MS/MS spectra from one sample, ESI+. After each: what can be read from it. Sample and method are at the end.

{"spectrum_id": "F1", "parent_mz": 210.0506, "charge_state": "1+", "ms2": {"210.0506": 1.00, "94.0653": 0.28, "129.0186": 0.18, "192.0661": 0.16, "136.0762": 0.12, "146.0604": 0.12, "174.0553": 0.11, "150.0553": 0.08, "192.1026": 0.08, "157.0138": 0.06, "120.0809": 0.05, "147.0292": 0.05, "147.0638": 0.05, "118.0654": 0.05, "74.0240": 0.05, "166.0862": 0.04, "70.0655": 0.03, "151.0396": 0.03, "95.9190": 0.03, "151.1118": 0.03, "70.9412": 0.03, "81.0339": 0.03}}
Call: Low-mass fragments fit 129.0186 C5H5O4+, 81.0339 C5H5O+, 74.0240 C2H4NO2+. Observed at 1.5 min.

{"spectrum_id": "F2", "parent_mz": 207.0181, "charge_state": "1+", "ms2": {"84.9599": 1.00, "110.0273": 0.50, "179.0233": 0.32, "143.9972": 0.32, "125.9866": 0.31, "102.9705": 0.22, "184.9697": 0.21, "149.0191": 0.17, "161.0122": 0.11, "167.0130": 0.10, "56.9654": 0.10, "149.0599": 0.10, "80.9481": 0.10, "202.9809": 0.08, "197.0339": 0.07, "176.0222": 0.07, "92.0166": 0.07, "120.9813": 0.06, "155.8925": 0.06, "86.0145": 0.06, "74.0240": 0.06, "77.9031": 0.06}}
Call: Neutral losses: CO to 179.0233, CH2O2 to 161.0122. Low-mass fragments fit 74.0240 C2H4NO2+. Observed at 1.0 min.

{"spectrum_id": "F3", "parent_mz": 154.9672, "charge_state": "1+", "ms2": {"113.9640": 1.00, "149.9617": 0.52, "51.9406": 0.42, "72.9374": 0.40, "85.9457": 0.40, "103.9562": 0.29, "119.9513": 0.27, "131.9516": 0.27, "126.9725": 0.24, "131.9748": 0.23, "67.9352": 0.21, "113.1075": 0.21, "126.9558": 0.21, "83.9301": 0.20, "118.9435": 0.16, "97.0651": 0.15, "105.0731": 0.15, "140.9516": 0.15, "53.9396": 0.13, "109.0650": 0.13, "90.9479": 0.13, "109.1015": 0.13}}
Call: Reads as inorganic or metal-containing ion. Confidence 0.80. Observed at 0.1 min.

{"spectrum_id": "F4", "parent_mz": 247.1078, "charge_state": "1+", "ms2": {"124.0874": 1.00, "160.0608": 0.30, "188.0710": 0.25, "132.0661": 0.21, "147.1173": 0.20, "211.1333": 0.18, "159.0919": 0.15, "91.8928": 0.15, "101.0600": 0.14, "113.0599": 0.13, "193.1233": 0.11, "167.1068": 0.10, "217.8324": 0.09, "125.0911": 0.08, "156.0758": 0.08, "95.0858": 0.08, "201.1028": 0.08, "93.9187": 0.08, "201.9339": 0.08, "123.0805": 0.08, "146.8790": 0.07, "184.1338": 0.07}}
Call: Tentative composition C13H15N2O3+. Observed at 3.8 min.

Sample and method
Species: Rattus norvegicus
Acquired on: Q Exactive
Sex: female
Study: Nicotine Feeding Response Metabolomics
Accession: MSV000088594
